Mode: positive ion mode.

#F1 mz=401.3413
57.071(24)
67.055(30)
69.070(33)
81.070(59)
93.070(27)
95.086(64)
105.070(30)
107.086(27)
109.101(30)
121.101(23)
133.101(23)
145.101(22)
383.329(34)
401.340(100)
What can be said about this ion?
Likely formula C27H44O2 ([M+H]+, ion C27H45O2+). (p = 0.82). RT = 0.1 min.
Structure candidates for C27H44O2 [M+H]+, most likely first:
5alpha-Cholestane-3,6-dione, CC(C)CCCC(C)C1CCC2C3CC(=O)C4CC(=O)CCC4(C)C3CCC12C (14%)
CC(C)CCCC(C)C1CCC2C3CCC4(O)C(=O)C=CCC4(C)C3CCC12C (7%)
CC(C)CCCC(C)C1CCC2C3C(C=O)=C4CC(O)CCC4(C)C3CCC12C (4%)
alfacalcidol, C=C1C(=CC=C2CCCC3(C)C2CCC3C(C)CCCC(C)C)CC(O)CC1O (4%)
CC(C)CCCC(C)C1CCC2C3CCC45OC4C(=O)CCC5(C)C3CCC12C (3%)
not listed (68%)
Peak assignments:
401.340 precursor
145.101 C11H13+
133.101 C10H13+
121.101 C9H13+
109.101 C8H13+
107.086 C8H11+
105.070 C8H9+
95.086 C7H11+
93.070 C7H9+
81.070 C6H9+
69.070 C5H9+
67.055 C5H7+
57.071 C4H9+

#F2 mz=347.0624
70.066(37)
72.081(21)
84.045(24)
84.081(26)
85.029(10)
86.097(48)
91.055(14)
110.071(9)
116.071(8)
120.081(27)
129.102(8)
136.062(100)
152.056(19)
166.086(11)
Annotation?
Low-mass fragments fit 120.081 C8H10N+, 116.071 C5H10NO2+, 110.071 C5H8N3+, 91.055 C7H7+, 86.097 C5H12N+, 85.029 C4H5O2+, 84.081 C5H10N+, 84.045 C4H6NO+, 72.081 C4H10N+, 70.066 C4H8N+. Possible markers: 120.081 (phenylalanine immonium), 86.097 (leucine or isoleucine immonium), 84.081 (lysine or pipecolate immonium). Candidate ion formulas, none certain: C10H17N2NaO8P+ (93% of fragment height). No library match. RT = 0.6 min

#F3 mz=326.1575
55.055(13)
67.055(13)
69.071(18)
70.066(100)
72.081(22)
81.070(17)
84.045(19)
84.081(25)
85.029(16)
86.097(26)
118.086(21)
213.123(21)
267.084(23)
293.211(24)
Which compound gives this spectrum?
Precursor loses C3H9N to 267.084. Low-mass fragments fit 118.086 C5H12NO2+, 86.097 C5H12N+, 85.029 C4H5O2+, 84.081 C5H10N+, 84.045 C4H6NO+, 81.070 C6H9+, 72.081 C4H10N+, 70.066 C4H8N+, 69.071 C5H9+, 67.055 C5H7+, 55.055 C4H7+. Possible markers: 86.097 (leucine or isoleucine immonium), 84.081 (lysine or pipecolate immonium), 84.045 (glutamate or glutamine fragment). No formula scored well. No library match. RT = 1.4 min

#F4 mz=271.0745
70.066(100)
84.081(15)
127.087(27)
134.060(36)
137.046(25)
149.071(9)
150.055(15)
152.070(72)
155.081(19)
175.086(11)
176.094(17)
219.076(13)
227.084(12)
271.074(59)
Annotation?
Candidate ion formulas, none certain: C11H15N2O4S+ (90% of fragment height). Top candidate: [M+H]+ of C11H14N2O4S. Assuming C11H15N2O4S+: main product ions: 227.084 C10H15N2O2S+, 219.076 C11H11N2O3+, 175.086 C10H11N2O+, 155.081 C7H11N2O2+, 152.070 C8H10NO2+, 150.055 C8H8NO2+, 149.071 C8H9N2O+, 134.060 C8H8NO+, 127.087 C6H11N2O+, 84.081 C5H10N+, 70.066 C4H8N+. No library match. RT = 0.6 min

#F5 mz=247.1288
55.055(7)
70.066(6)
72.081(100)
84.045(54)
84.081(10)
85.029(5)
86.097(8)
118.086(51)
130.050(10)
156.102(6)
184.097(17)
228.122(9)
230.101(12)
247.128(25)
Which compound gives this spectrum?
[M+H]+ of C10H18N2O5; best candidate, uncertain: gamma-glutamylvaline, CC(C)C(NC(=O)CCC(N)C(=O)O)C(=O)O. Class: Carboxylic acids and derivatives. (p = 0.68). RT = 0.7 min.
Structure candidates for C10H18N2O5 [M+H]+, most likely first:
gamma-glutamylvaline, CC(C)C(NC(=O)CCC(N)C(=O)O)C(=O)O (68%)
2-amino-5-[[(1S)-1-carboxybutyl]amino]-5-oxopentanoic acid, CCCC(NC(=O)CCC(N)C(=O)O)C(=O)O (4%)
not listed (28%)
Peak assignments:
247.128 precursor
230.101 C10H16NO5+ (loss of NH3)
184.097 C9H14NO3+ (loss of CH5NO2)
156.102 C8H14NO2+ (loss of C2H5NO3)
130.050 C5H8NO3+
118.086 C5H12NO2+
86.097 C5H12N+
85.029 C4H5O2+
84.081 C5H10N+
84.045 C4H6NO+
72.081 C4H10N+
70.066 C4H8N+
55.055 C4H7+

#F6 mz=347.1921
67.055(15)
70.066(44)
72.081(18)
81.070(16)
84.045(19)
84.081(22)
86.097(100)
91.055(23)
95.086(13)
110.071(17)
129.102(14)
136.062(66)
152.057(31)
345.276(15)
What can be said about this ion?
Likely formula C14H26N4O6 ([M+H]+, ion C14H27N4O6+). (p = 0.86). RT = 1.0 min.
Peak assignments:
152.057 C4H10NO5+
136.062 C4H10NO4+
129.102 C6H13N2O+
110.071 C5H8N3+
95.086 C7H11+
91.055 C7H7+
86.097 C5H12N+
84.081 C5H10N+
84.045 C4H6NO+
81.070 C6H9+
72.081 C4H10N+
70.066 C4H8N+
67.055 C5H7+

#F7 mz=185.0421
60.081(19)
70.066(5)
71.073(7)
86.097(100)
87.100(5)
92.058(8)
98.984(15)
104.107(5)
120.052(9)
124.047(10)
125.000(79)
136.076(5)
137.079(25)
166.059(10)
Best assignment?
No formula scored well. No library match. RT = 0.4 min

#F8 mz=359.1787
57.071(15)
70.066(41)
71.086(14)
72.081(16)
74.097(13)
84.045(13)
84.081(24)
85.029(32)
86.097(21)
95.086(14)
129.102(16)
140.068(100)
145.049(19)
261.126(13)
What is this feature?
Low-mass fragments fit 95.086 C7H11+, 86.097 C5H12N+, 85.029 C4H5O2+, 84.081 C5H10N+, 84.045 C4H6NO+, 74.097 C4H12N+, 72.081 C4H10N+, 71.086 C5H11+, 70.066 C4H8N+, 57.071 C4H9+. Possible markers: 86.097 (leucine or isoleucine immonium), 84.081 (lysine or pipecolate immonium), 70.066 (proline immonium). No formula scored well. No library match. RT = 0.9 min

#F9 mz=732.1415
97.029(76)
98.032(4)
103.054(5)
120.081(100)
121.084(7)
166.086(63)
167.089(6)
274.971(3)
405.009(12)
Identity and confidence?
Low-mass fragments fit 120.081 C8H10N+, 103.054 C8H7+, 97.029 C5H5O2+. Possible markers: 120.081 (phenylalanine immonium). No formula scored well. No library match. RT = 0.6 min

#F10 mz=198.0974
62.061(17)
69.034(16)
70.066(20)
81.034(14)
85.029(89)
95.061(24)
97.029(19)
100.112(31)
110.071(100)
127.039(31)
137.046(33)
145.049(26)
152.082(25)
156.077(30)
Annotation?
Ion formula probably C6H16NO6+. (p = 0.71). RT = 0.4 min.
Peak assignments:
145.049 C6H9O4+ (loss of 2 H2O + NH3)
137.046 C4H9O5+ (loss of C2H7NO)
127.039 C6H7O3+ (loss of H9NO3)
97.029 C5H5O2+
85.029 C4H5O2+
81.034 C5H5O+
69.034 C4H5O+

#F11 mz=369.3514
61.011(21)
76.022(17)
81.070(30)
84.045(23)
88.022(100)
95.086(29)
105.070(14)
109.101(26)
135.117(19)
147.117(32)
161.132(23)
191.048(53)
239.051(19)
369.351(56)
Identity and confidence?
The ion is C27H45+. Class: Steroids and steroid derivatives. (p = 0.99). RT = 1.0 min.
Structure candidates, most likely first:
Cholestan-3-One, CC(C)CCCC(C)C1CCC2C3CCC4CC(=O)CCC4(C)C3CCC12C as [M+H-H2O]+ (10%)
5-beta-cholestan-3-beta,6-beta-diol, CC(C)CCCC(C)C1CCC2C3CC(O)C4CC(O)CCC4(C)C3CCC12C as [M+H-2H2O]+ (10%)
5alpha-Hydroxycholesterol, CC(C)CCCC(C)C1CCC2C3CCC4(O)CC(O)CCC4(C)C3CCC12C as [M+H-2H2O]+ (5%)
CC(C)CCCC(C)C1CCC2C3CCC4CC(O)CC(O)C4(C)C3CCC12C as [M+H-2H2O]+ (5%)
5alpha-cholestane-5,6beta-diol, CC(C)CCCC(C)C1CCC2C3CC(O)C4(O)CCCCC4(C)C3CCC12C as [M+H-2H2O]+ (4%)
not listed (66%)
Peak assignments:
369.351 precursor
161.132 C12H17+
147.117 C11H15+
135.117 C10H15+
109.101 C8H13+
105.070 C8H9+
95.086 C7H11+
81.070 C6H9+

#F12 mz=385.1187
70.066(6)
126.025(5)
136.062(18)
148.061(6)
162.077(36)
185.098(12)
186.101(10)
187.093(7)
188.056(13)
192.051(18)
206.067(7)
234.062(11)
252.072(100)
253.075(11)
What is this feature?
[M+H]+ of C14H17N5O8; best candidate, uncertain: S-N6-succinyladenosine, O=C(O)CC(Nc1ncnc2c1ncn2C1OC(CO)C(O)C1O)C(=O)O. What was isolated is the M+1 isotope of that ion. (p = 0.61). RT = 0.8 min

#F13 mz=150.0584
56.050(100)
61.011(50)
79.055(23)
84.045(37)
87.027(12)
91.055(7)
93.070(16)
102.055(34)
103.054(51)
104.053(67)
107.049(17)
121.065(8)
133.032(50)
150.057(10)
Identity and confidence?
[M+H]+ of C5H11NO2S, probably Methionine, CSCCC(N)C(=O)O. (p = 0.82). RT = 0.5 min.
Structure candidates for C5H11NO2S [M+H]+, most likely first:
Methionine, CSCCC(N)C(=O)O (82%)
not listed (18%)
Peak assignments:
133.032 C5H9O2S+ (loss of NH3)
104.053 C4H10NS+ (loss of CH2O2)
102.055 C4H8NO2+ (loss of CH4S)
87.027 C4H7S+ (loss of CH5NO2)
84.045 C4H6NO+ (loss of CH6OS)
61.011 C2H5S+ (loss of C3H7NO2)
56.050 C3H6N+ (loss of C2H6O2S)

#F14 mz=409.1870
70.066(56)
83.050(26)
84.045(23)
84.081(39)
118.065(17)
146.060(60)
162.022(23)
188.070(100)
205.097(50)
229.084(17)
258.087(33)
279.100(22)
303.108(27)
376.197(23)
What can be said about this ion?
Ion formula probably C22H25N4O4+. (p = 0.63). RT = 1.2 min.
Structure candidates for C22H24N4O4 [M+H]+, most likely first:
NC(Cc1ccccc1)C(=O)NCC(=O)NC(Cc1c[nH]c2ccccc12)C(=O)O (13%)
NC(CCC(=O)Nc1ccccc1)C(=O)NC(Cc1c[nH]c2ccccc12)C(=O)O (in silico) (3%)
not listed (84%)
Peak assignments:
303.108 C14H15N4O4+
279.100 C16H13N3O2+•
258.087 C13H12N3O3+
229.084 C12H11N3O2+•
205.097 C11H13N2O2+
188.070 C11H10NO2+
146.060 C9H8NO+
118.065 C8H8N+
84.081 C5H10N+
84.045 C4H6NO+
83.050 C5H7O+
70.066 C4H8N+

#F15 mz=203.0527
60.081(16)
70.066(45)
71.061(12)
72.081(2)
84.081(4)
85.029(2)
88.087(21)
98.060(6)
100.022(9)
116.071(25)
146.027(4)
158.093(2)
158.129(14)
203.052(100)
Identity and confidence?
Low-mass fragments fit 98.060 C5H8NO+, 71.061 C3H7N2+. No formula scored well. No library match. RT = 0.3 min

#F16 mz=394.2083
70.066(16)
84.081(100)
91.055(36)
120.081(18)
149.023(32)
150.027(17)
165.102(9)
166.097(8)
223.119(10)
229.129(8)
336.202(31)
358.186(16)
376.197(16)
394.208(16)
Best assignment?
Low-mass fragments fit 166.097 C8H12N3O+, 120.081 C8H10N+, 91.055 C7H7+, 84.081 C5H10N+, 70.066 C4H8N+. Possible markers: 120.081 (phenylalanine immonium), 91.055 (benzyl or tropylium), 84.081 (lysine or pipecolate immonium). Candidate ion formulas, none certain: C18H28N5O5+ (89% of fragment height). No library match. RT = 1.1 min

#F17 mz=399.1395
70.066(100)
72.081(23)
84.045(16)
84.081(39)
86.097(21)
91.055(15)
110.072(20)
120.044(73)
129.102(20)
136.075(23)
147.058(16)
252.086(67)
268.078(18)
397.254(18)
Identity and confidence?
Low-mass fragments fit 91.055 C7H7+, 86.097 C5H12N+, 84.081 C5H10N+, 84.045 C4H6NO+, 72.081 C4H10N+, 70.066 C4H8N+. Possible markers: 91.055 (benzyl or tropylium), 84.081 (lysine or pipecolate immonium), 84.045 (glutamate or glutamine fragment). No formula scored well. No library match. RT = 0.9 min

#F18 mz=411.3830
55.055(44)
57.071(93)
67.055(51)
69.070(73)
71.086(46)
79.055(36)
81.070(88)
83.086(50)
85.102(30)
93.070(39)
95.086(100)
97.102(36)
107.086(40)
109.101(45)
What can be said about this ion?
Tentatively the lipid FA 26:1;O (C26H50O3, [M+H]+). (p = 0.52). RT = 0.2 min.
Peak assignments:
109.101 C8H13+
107.086 C8H11+
97.102 C7H13+
95.086 C7H11+
93.070 C7H9+
85.102 C6H13+
83.086 C6H11+
81.070 C6H9+
79.055 C6H7+
71.086 C5H11+
69.070 C5H9+
67.055 C5H7+
57.071 C4H9+
55.055 C4H7+

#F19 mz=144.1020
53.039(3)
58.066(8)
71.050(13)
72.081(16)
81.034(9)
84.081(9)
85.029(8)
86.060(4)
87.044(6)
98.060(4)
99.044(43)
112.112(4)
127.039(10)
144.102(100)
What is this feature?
Ion formula probably C7H14NO2+. (p = 0.83). RT = 0.3 min.
Peak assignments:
144.102 precursor
99.044 C5H7O2+ (loss of C2H7N)
98.060 C5H8NO+ (loss of C2H6O)
87.044 C4H7O2+ (loss of C3H7N)
86.060 C4H8NO+ (loss of C3H6O)
85.029 C4H5O2+ (loss of C3H9N)
84.081 C5H10N+ (loss of C2H4O2)
81.034 C5H5O+ (loss of C2H9NO)
72.081 C4H10N+ (loss of C3H4O2)
71.050 C4H7O+ (loss of C3H7NO)
58.066 C3H8N+ (loss of C4H6O2)
53.039 C4H5+ (loss of C3H9NO2)

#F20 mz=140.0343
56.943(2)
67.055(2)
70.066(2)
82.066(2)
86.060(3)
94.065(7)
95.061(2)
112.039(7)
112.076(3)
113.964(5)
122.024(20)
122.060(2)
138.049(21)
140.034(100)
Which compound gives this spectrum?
Precursor loses H2O to 122.024, CO to 112.039. Low-mass fragments fit 112.039 C5H6NO2+. No formula scored well. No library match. RT = 0.5 min

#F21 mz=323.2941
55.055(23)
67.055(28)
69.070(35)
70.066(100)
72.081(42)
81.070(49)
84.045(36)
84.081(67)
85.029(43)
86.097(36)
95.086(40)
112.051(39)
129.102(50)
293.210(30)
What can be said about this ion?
Low-mass fragments fit 112.051 C4H6N3O+, 95.086 C7H11+, 86.097 C5H12N+, 85.029 C4H5O2+, 84.081 C5H10N+, 84.045 C4H6NO+, 81.070 C6H9+, 72.081 C4H10N+, 70.066 C4H8N+, 69.070 C5H9+, 67.055 C5H7+, 55.055 C4H7+. Possible markers: 86.097 (leucine or isoleucine immonium), 84.081 (lysine or pipecolate immonium), 84.045 (glutamate or glutamine fragment). No formula scored well. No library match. RT = 1.0 min

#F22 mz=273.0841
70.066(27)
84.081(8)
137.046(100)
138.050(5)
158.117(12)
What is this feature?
Possibly a dimer of the ion at 137.046. Low-mass fragments fit 84.081 C5H10N+, 70.066 C4H8N+. Possible markers: 70.066 (proline immonium). No formula scored well. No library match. RT = 0.4 min

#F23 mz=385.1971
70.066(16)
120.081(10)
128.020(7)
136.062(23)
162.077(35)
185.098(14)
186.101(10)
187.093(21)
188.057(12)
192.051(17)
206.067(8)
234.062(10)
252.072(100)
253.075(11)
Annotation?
Low-mass fragments fit 120.081 C8H10N+, 70.066 C4H8N+. Possible markers: 70.066 (proline immonium). No formula scored well. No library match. RT = 0.6 min

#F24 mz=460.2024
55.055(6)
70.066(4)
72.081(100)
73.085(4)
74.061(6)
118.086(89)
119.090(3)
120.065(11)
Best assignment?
Low-mass fragments fit 120.065 C4H10NO3+, 118.086 C5H12NO2+, 74.061 C3H8NO+, 72.081 C4H10N+, 55.055 C4H7+. Candidate ion formulas, none certain: C17H34NO13+ (88% of fragment height). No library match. RT = 0.4 min

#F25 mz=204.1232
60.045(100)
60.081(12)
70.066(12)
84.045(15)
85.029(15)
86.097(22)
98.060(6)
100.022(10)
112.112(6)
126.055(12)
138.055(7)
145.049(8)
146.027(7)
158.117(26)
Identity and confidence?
The ion is C9H18NO4+. A better scan would help confirm this. (p = 0.96). RT = 0.5 min.
Peak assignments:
158.117 C8H16NO2+ (loss of CH2O2)
145.049 C6H9O4+ (loss of C3H9N)
138.055 C7H8NO2+ (loss of C2H10O2)
126.055 C6H8NO2+ (loss of C3H10O2)
112.112 C7H14N+ (loss of C2H4O4)
98.060 C5H8NO+
86.097 C5H12N+
85.029 C4H5O2+
84.045 C4H6NO+
70.066 C4H8N+
60.081 C3H10N+
60.045 C2H6NO+

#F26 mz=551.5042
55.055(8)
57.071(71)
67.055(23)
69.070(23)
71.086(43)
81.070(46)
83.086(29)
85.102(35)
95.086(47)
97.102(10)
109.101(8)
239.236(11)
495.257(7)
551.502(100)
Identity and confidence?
Ion formula probably C35H67O4+. RT = 0.2 min.
Peak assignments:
551.502 precursor
239.236 C16H31O+
109.101 C8H13+
97.102 C7H13+
95.086 C7H11+
85.102 C6H13+
83.086 C6H11+
81.070 C6H9+
71.086 C5H11+
69.070 C5H9+
67.055 C5H7+
57.071 C4H9+
55.055 C4H7+

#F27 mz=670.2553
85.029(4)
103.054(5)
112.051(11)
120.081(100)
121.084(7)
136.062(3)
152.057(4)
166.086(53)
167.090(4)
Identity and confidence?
Low-mass fragments fit 120.081 C8H10N+, 112.051 C4H6N3O+, 103.054 C8H7+. Possible markers: 120.081 (phenylalanine immonium). No formula scored well. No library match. RT = 0.7 min

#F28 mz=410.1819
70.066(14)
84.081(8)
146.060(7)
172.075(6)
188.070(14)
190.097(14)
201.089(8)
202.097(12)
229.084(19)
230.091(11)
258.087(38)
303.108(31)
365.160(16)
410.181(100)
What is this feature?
Low-mass fragments fit 84.081 C5H10N+, 70.066 C4H8N+. Possible markers: 84.081 (lysine or pipecolate immonium), 70.066 (proline immonium). No formula scored well. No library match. RT = 1.0 min

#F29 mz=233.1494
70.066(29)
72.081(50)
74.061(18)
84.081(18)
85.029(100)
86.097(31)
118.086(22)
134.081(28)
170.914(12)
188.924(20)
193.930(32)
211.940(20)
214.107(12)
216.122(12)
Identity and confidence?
Likely formula C10H17NO4 ([M+NH4]+, ion C10H21N2O4+). (p = 0.90). RT = 0.8 min.
Peak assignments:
216.122 C10H18NO4+ (loss of NH3)
134.081 C5H12NO3+ (loss of C5H9NO)
118.086 C5H12NO2+
86.097 C5H12N+
85.029 C4H5O2+
84.081 C5H10N+
74.061 C3H8NO+
72.081 C4H10N+
70.066 C4H8N+

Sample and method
Sample origin: Mus musculus
Acquired on: Q Exactive Plus
Study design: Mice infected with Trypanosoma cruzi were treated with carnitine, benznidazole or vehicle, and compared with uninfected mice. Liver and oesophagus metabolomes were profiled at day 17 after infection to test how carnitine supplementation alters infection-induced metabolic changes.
Sample: material: liver; method: C8 column, positive mode, Q Exactive Plus; strain: C3H/HeJ; treatment: infected, benznidazole; time: 17 days after infection; health: acute Chagas disease
Study: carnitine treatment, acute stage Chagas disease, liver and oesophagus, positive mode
